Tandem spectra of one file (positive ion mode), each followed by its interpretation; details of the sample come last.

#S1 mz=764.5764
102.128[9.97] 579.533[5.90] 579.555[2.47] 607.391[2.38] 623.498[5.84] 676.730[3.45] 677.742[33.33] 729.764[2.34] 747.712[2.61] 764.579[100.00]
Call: By mass alone: 102.128 C6H16N+. Retention time: 10.5 min.

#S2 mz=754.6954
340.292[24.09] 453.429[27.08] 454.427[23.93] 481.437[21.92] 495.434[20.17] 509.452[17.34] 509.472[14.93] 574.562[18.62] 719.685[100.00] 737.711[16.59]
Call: Composition C46H92NO6+; not identified further. This scan alone may not settle the call. Retention time: 9.9 min.

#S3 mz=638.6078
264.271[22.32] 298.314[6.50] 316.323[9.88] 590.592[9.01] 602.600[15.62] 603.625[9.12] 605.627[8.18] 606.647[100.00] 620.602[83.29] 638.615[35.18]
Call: Likely inorganic or metal-containing ion. Retention time: 9.8 min.

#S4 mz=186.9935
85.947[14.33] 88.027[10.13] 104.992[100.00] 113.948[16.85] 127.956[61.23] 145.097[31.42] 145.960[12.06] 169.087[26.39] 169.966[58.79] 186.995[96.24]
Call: Mass differences fit NH3 to 169.966. Retention time: 11.5 min.

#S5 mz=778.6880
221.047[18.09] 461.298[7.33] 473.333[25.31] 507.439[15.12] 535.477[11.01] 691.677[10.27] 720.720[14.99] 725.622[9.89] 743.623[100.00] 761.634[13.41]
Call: Ion formula probably C48H92NO6+. This scan alone may not settle the call. Retention time: 9.8 min.

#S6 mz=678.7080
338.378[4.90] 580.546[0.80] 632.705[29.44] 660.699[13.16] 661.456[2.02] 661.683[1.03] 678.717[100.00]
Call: Likely inorganic or metal-containing ion. Retention time: 10.6 min.

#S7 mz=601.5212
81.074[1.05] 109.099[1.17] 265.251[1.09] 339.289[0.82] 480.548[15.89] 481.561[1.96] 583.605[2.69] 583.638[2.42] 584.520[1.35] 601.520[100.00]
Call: Likely inorganic or metal-containing ion. Retention time: 9.5 min.

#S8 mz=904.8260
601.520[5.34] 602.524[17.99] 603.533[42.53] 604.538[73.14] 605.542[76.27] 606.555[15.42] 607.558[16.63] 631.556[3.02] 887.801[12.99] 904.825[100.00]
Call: Composition C57H108NO6+; not identified further. Class: Glycerolipids. What was isolated is the M+2 isotope of that ion. Retention time: 10.6 min.

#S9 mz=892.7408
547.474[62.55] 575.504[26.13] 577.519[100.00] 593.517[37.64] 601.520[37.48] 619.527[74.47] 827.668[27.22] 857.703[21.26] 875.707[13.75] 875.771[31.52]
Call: Composition C57H98NO6+; not identified further. Class: Glycerolipids. This scan alone may not settle the call. Retention time: 9.8 min.
Peak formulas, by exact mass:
  547.474 C35H63O4+
  575.504 C37H67O4+
  577.519 C37H69O4+
  601.520 C39H69O4+
  619.527 C39H71O5+
  857.703 C57H93O5+
  875.707 C57H95O6+

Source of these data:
Species: Mus musculus
Study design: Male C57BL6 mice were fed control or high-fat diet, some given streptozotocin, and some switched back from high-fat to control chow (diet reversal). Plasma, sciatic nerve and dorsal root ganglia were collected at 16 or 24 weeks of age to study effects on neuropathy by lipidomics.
Time: 24 weeks of age
Material: dorsal root ganglia
Treatment: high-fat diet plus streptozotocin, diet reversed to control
Strain: C57BL/6
Title: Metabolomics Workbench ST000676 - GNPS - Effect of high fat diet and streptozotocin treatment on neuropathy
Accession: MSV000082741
